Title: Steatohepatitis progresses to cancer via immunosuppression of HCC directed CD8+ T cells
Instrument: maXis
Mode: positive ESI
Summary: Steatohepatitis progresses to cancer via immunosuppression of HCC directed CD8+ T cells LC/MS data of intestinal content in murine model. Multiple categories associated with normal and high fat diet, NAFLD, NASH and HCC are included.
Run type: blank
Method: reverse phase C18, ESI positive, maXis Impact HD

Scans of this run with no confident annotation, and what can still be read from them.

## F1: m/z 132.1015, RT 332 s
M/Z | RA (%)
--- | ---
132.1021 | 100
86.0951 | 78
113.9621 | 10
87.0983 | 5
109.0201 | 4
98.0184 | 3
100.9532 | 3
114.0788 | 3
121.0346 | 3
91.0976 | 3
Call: C6H14NO2+; most likely C6H13NO2 as [M+H]+. No structure assigned. Likely class: Carboxylic acids and derivatives. This scan alone may not settle the call.
Peak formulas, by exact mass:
- m/z 86.0951 C5H12N+
- m/z 132.1021 C6H14NO2+ precursor
Chance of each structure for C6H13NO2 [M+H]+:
- Leucine, CC(C)CC(N)C(=O)O, p=0.41
- Isoleucine, CCC(C)C(N)C(=O)O, p=0.09
- none of these, p=0.50

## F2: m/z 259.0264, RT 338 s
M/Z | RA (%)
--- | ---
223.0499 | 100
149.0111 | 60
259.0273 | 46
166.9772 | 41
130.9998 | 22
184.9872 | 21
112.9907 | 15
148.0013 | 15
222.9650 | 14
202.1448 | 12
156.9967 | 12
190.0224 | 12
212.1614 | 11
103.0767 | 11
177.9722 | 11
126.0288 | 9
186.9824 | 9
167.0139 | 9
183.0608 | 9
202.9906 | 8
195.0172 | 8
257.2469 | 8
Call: Probably not a sample metabolite as such: iron adduct ion, FeC9H15O5+. This scan alone may not settle the call.

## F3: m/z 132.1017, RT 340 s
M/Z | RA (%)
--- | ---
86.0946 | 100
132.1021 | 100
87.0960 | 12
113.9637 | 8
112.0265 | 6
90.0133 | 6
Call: Ion formula C6H14NO2+; adduct and structure open. This scan alone may not settle the call.

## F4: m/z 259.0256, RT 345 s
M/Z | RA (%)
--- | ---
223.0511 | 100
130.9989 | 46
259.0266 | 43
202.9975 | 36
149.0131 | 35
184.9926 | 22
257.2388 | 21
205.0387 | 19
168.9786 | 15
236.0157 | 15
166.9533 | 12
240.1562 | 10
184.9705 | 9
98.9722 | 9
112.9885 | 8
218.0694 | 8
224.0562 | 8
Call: Probably not a sample metabolite as such: iron adduct ion, FeC9H15O5+.

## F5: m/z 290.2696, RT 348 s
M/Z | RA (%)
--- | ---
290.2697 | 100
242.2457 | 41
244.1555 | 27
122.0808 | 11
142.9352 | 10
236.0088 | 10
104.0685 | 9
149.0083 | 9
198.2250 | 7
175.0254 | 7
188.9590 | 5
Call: Best ion formula, uncertain: C16H36NO3+. This scan alone may not settle the call.

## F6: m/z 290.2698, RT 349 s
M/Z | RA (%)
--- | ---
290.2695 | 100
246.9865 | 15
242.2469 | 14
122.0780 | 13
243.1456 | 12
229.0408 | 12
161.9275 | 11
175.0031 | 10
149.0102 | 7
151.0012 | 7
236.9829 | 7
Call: Best ion formula, uncertain: C16H36NO3+. This scan alone may not settle the call.

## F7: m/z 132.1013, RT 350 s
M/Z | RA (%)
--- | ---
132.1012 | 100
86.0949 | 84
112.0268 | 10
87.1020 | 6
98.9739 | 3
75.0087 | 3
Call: [M+H]+ of C6H13NO2; a weak lead is Leucine, CC(C)CC(N)C(=O)O or something close to it. Likely class: Carboxylic acids and derivatives.
Peak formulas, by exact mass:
- m/z 86.0949 C5H12N+
- m/z 132.1012 C6H14NO2+ precursor
Chance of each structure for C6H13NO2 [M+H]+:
- Leucine, CC(C)CC(N)C(=O)O, p=0.60
- Isoleucine, CCC(C)C(N)C(=O)O, p=0.07
- none of these, p=0.33

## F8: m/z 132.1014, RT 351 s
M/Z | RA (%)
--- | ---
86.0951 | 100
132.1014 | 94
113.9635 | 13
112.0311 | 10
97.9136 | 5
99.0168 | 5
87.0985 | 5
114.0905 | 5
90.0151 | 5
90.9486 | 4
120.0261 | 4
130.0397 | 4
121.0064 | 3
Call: [M+H]+ of C6H13NO2; a weak lead is Leucine, CC(C)CC(N)C(=O)O or something close to it. Likely class: Carboxylic acids and derivatives. This scan alone may not settle the call.
Peak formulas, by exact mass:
- m/z 86.0951 C5H12N+
- m/z 114.0905 C6H12NO+
- m/z 132.1014 C6H14NO2+ precursor
Chance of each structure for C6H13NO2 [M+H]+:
- Leucine, CC(C)CC(N)C(=O)O, p=0.57
- Isoleucine, CCC(C)C(N)C(=O)O, p=0.06
- none of these, p=0.37

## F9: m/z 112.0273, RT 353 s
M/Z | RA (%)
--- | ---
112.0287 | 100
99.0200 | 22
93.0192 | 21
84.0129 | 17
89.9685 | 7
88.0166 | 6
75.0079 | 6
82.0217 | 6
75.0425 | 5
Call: Unassigned.

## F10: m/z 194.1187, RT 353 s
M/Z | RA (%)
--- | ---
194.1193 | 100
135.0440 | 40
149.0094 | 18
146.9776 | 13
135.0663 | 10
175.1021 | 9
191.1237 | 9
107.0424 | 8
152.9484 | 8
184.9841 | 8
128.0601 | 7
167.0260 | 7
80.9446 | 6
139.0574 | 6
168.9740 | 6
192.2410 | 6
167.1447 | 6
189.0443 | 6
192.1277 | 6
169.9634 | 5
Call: Best ion formula, uncertain: C11H16NO2+. This scan alone may not settle the call.

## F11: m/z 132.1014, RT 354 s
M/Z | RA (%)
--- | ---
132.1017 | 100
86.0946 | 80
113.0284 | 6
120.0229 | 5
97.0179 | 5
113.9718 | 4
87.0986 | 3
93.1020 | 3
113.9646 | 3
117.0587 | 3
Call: Ion formula C6H14NO2+; adduct and structure open. This scan alone may not settle the call.

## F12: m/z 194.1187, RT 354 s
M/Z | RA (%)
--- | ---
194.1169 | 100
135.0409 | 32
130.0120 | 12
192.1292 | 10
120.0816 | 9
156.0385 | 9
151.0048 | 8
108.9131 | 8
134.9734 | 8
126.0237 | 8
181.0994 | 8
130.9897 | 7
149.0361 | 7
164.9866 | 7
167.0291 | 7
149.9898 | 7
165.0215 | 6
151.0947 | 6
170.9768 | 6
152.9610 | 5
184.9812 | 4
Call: Best ion formula, uncertain: C11H16NO2+. This scan alone may not settle the call.

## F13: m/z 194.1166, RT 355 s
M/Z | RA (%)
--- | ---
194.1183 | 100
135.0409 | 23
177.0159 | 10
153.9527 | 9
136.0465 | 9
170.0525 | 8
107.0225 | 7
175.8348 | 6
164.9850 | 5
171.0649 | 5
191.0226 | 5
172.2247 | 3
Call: Best ion formula, uncertain: C11H16NO2+. This scan alone may not settle the call.

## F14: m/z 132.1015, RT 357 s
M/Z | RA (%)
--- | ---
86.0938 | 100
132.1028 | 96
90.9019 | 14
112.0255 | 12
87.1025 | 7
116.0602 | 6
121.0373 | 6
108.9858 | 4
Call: Ion formula C6H14NO2+; adduct and structure open. This scan alone may not settle the call.

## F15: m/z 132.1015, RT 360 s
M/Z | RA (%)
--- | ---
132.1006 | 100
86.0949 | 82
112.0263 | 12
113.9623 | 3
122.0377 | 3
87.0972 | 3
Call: C6H14NO2+; most likely C6H13NO2 as [M+H]+. No structure assigned. Likely class: Carboxylic acids and derivatives. This scan alone may not settle the call.
Peak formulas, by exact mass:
- m/z 86.0949 C5H12N+
- m/z 132.1006 C6H14NO2+ precursor
Chance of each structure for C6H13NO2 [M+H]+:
- Leucine, CC(C)CC(N)C(=O)O, p=0.21
- none of these, p=0.79

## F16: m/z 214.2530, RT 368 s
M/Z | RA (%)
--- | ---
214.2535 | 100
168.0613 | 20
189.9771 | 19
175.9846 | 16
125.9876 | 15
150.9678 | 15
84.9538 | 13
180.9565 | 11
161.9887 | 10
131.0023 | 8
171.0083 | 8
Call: Best ion formula, uncertain: C14H32N+.

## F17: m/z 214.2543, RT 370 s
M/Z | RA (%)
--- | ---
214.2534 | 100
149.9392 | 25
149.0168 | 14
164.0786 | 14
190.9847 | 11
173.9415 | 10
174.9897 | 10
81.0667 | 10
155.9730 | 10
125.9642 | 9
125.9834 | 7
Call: Best ion formula, uncertain: C14H32N+. This scan alone may not settle the call. Some main peaks are unassigned, so the spectrum may be mixed.

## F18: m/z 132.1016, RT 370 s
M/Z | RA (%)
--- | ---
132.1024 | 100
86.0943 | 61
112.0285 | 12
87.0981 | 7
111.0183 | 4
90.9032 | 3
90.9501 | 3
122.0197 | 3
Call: Ion formula C6H14NO2+; adduct and structure open. This scan alone may not settle the call.

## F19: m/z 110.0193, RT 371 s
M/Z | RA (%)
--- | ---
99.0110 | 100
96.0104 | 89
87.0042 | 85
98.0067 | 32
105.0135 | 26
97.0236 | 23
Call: Probably not a sample metabolite as such: magnesium adduct ion, MgC2H7O2Na+. This scan alone may not settle the call.

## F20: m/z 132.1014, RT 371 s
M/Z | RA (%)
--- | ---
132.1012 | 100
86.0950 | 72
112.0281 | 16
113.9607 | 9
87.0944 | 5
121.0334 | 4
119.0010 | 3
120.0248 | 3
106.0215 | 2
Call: C6H14NO2+; most likely C6H13NO2 as [M+H]+. No structure assigned. Likely class: Carboxylic acids and derivatives. This scan alone may not settle the call.
Peak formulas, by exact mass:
- m/z 86.0950 C5H12N+
- m/z 132.1012 C6H14NO2+ precursor
Chance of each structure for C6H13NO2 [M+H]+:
- Leucine, CC(C)CC(N)C(=O)O, p=0.41
- Isoleucine, CCC(C)C(N)C(=O)O, p=0.08
- none of these, p=0.51

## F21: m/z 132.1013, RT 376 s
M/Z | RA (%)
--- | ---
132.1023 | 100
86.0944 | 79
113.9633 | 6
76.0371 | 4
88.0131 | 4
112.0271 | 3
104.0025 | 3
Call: Ion formula C6H14NO2+; adduct and structure open. This scan alone may not settle the call.

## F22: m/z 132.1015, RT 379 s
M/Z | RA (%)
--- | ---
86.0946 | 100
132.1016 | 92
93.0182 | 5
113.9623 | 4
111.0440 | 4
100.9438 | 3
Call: Best ion formula, uncertain: C6H14NO2+.
